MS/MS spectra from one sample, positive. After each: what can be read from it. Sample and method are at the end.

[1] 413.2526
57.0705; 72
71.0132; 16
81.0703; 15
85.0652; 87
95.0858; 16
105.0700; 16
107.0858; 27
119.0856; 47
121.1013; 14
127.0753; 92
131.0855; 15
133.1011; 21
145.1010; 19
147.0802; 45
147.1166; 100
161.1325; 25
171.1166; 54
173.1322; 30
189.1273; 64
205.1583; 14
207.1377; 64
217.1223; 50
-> By mass alone: 173.1322 C13H17+, 171.1166 C13H15+, 161.1325 C12H17+, 145.1010 C11H13+, 127.0753 C7H11O2+, 119.0856 C9H11+, 107.0858 C8H11+, 85.0652 C5H9O+. Formula: undetermined. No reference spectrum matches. Eluted at 4.7 min.

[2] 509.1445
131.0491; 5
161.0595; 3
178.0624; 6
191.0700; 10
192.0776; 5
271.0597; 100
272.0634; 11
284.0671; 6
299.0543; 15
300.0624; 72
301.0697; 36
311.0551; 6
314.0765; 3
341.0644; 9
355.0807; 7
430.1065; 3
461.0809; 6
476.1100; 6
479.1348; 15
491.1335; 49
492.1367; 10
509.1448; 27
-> Formula: undetermined. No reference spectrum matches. Eluted at 4.7 min.

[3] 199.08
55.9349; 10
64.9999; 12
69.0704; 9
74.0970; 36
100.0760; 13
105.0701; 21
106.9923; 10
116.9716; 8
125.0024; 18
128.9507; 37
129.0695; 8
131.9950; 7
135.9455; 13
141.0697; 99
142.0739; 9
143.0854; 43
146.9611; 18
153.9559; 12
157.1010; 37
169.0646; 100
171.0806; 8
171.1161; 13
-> By mass alone: 105.0701 C8H9+, 69.0704 C5H9+. Formula: undetermined. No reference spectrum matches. Eluted at 4.7 min.

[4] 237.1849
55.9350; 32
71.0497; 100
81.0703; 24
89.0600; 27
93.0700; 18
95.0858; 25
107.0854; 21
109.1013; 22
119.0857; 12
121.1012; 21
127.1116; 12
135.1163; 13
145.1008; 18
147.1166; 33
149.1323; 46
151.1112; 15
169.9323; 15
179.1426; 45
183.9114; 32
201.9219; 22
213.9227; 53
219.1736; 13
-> By mass alone: 149.1323 C11H17+, 109.1013 C8H13+, 107.0854 C8H11+, 95.0858 C7H11+, 93.0700 C7H9+, 89.0600 C4H9O2+, 81.0703 C6H9+, 71.0497 C4H7O+. Formula: undetermined. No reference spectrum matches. Eluted at 4.6 min.

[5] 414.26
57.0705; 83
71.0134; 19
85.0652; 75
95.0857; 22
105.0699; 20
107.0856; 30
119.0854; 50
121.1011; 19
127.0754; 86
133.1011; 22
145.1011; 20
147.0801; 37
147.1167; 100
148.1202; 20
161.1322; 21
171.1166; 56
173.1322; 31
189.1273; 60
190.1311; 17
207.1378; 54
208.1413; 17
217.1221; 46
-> By mass alone: 173.1322 C13H17+, 171.1166 C13H15+, 127.0754 C7H11O2+, 119.0854 C9H11+, 107.0856 C8H11+, 95.0857 C7H11+, 85.0652 C5H9O+, 57.0705 C4H9+. Formula: undetermined. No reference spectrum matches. Eluted at 4.8 min.

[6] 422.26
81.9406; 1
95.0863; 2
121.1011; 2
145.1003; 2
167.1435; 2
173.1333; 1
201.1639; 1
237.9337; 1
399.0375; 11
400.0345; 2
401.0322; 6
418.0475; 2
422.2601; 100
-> By mass alone: 167.1435 C11H19O+. Formula: undetermined. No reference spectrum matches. Eluted at 4.8 min.

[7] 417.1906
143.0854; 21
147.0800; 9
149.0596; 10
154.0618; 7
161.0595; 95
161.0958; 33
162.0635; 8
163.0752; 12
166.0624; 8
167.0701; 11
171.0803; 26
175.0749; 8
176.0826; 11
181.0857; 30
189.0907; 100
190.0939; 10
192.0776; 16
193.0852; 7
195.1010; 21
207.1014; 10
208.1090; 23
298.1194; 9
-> By mass alone: 143.0854 C11H11+. Formula: undetermined. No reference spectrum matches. Eluted at 4.7 min.

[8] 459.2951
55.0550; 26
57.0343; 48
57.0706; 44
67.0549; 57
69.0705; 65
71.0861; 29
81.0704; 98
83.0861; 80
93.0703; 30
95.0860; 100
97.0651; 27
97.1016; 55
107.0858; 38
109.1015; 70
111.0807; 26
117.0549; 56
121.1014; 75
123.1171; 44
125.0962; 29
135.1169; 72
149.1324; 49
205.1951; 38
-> By mass alone: 149.1324 C11H17+, 117.0549 C5H9O3+, 109.1015 C8H13+, 97.1016 C7H13+, 95.0860 C7H11+, 83.0861 C6H11+, 81.0704 C6H9+, 69.0705 C5H9+. Formula: undetermined. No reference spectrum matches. Eluted at 5.1 min.

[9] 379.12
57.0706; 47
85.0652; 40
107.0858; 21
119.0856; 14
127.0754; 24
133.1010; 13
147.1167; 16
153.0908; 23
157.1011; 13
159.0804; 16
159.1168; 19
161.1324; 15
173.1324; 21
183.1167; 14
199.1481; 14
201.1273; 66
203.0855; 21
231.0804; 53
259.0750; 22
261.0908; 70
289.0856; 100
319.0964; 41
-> By mass alone: 173.1324 C13H17+, 161.1324 C12H17+, 159.1168 C12H15+, 157.1011 C12H13+, 127.0754 C7H11O2+, 119.0856 C9H11+, 107.0858 C8H11+, 85.0652 C5H9O+. Formula: undetermined. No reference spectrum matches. Eluted at 5.1 min.

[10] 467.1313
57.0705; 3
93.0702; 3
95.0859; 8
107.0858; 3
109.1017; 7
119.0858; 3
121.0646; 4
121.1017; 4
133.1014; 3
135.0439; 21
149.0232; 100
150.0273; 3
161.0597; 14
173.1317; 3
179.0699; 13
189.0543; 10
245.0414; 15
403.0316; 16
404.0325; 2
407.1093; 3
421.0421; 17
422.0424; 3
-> By mass alone: 109.1017 C8H13+, 95.0859 C7H11+. Formula: undetermined. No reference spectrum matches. Eluted at 4.9 min.

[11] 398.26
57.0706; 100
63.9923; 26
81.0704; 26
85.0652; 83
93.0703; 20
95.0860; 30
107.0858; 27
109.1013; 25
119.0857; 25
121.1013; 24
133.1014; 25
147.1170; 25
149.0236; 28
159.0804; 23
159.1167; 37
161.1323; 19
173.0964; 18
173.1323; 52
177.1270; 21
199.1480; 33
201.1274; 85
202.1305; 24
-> By mass alone: 173.1323 C13H17+, 159.1167 C12H15+, 119.0857 C9H11+, 109.1013 C8H13+, 107.0858 C8H11+, 95.0860 C7H11+, 85.0652 C5H9O+, 81.0704 C6H9+. Formula: undetermined. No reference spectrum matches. Eluted at 5.1 min.

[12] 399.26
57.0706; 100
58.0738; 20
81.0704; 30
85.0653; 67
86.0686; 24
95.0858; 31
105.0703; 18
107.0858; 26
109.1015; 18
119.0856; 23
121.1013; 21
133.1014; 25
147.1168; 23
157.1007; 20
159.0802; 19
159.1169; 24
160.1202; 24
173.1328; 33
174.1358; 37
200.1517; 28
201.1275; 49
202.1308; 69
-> By mass alone: 173.1328 C13H17+, 159.1169 C12H15+, 157.1007 C12H13+, 119.0856 C9H11+, 107.0858 C8H11+, 95.0858 C7H11+, 85.0653 C5H9O+, 81.0704 C6H9+. Formula: undetermined. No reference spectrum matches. Eluted at 5.1 min.

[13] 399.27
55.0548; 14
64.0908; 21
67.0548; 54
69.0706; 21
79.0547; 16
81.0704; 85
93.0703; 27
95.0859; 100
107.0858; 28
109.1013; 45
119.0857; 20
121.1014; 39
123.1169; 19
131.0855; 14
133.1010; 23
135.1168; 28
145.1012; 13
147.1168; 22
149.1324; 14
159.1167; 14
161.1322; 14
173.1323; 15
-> By mass alone: 119.0857 C9H11+, 109.1013 C8H13+, 107.0858 C8H11+, 95.0859 C7H11+, 93.0703 C7H9+, 81.0704 C6H9+, 79.0547 C6H7+, 67.0548 C5H7+. Formula: undetermined. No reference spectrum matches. Eluted at 5.0 min.

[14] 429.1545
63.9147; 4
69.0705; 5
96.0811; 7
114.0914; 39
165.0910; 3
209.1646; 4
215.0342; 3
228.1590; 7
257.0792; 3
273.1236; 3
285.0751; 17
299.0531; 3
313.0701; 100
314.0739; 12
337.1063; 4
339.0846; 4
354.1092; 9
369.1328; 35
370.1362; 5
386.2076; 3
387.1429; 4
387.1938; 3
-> By mass alone: 114.0914 C6H12NO+, 96.0811 C6H10N+, 69.0705 C5H9+. Formula: undetermined. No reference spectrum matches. Eluted at 4.5 min.

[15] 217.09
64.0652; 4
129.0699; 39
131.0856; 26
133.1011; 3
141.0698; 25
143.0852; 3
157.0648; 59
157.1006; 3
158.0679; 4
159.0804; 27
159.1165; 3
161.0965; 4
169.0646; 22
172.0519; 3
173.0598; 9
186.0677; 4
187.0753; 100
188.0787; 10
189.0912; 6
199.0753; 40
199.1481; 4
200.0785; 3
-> By mass alone: 141.0698 C11H9+. Formula: undetermined. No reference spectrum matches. Eluted at 5.1 min.

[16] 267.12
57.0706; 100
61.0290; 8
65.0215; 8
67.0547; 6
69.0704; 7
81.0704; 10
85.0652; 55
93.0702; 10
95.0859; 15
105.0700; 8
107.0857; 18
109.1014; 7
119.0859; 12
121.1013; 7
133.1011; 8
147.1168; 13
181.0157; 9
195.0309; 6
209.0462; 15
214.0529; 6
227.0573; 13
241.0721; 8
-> By mass alone: 109.1014 C8H13+, 107.0857 C8H11+, 105.0700 C8H9+, 95.0859 C7H11+, 93.0702 C7H9+, 85.0652 C5H9O+, 81.0704 C6H9+, 61.0290 C2H5O2+. Formula: undetermined. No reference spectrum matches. Eluted at 5.1 min.

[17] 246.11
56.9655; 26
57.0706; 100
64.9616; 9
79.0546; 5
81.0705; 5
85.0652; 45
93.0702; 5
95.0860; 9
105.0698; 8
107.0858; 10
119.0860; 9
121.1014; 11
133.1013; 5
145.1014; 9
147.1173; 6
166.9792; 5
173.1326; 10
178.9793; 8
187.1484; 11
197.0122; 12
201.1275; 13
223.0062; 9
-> By mass alone: 145.1014 C11H13+, 119.0860 C9H11+, 107.0858 C8H11+, 105.0698 C8H9+, 95.0860 C7H11+, 85.0652 C5H9O+, 79.0546 C6H7+. Formula: undetermined. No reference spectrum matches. Eluted at 4.2 min.

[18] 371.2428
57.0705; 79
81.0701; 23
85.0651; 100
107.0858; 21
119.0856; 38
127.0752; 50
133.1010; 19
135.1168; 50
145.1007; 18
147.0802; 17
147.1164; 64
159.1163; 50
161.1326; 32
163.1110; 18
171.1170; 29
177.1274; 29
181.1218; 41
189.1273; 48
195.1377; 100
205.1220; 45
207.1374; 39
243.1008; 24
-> By mass alone: 171.1170 C13H15+, 161.1326 C12H17+, 127.0752 C7H11O2+, 119.0856 C9H11+, 107.0858 C8H11+, 85.0651 C5H9O+, 81.0701 C6H9+, 57.0705 C4H9+. Formula: undetermined. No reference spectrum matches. Eluted at 4.0 min.

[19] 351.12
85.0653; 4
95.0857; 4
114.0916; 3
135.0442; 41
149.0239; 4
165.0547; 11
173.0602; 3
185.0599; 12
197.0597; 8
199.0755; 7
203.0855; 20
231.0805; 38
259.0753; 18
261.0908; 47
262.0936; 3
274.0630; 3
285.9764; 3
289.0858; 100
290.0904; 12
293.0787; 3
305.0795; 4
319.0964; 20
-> Formula: undetermined. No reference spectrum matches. Eluted at 4.4 min.

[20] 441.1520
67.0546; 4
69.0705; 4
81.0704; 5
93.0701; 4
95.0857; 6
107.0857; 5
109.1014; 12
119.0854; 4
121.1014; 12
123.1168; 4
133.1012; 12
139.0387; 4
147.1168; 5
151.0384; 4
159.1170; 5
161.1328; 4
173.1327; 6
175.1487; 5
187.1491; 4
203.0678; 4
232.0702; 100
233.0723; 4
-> By mass alone: 173.1327 C13H17+, 159.1170 C12H15+, 109.1014 C8H13+, 107.0857 C8H11+, 95.0857 C7H11+, 81.0704 C6H9+. Formula: undetermined. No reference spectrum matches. Eluted at 4.1 min.

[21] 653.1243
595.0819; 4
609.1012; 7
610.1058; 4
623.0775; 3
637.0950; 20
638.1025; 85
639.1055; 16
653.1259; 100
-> Formula: undetermined. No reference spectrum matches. Eluted at 4.3 min.

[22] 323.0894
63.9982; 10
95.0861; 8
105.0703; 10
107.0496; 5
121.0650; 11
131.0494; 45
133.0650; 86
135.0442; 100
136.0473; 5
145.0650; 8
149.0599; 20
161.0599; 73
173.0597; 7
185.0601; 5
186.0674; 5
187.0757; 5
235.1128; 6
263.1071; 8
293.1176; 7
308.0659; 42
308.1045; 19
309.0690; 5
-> By mass alone: 121.0650 C8H9O+, 107.0496 C7H7O+, 105.0703 C8H9+, 95.0861 C7H11+. Formula: undetermined. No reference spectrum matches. Eluted at 4.8 min.

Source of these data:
Species: Euphorbiaceae
Mass spectrometer: Q-Exactive Plus
Study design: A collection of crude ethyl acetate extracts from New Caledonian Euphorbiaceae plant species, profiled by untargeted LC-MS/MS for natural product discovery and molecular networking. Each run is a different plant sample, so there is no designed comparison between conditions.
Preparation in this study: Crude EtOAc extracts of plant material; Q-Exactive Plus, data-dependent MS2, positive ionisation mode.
Sample: setting: New Caledonia; method: Q-Exactive Plus, ddMS2, positive mode; extract: ethyl acetate; material: plant crude extract
Project: New Caledonian Euphorbiaceae part1
Accession: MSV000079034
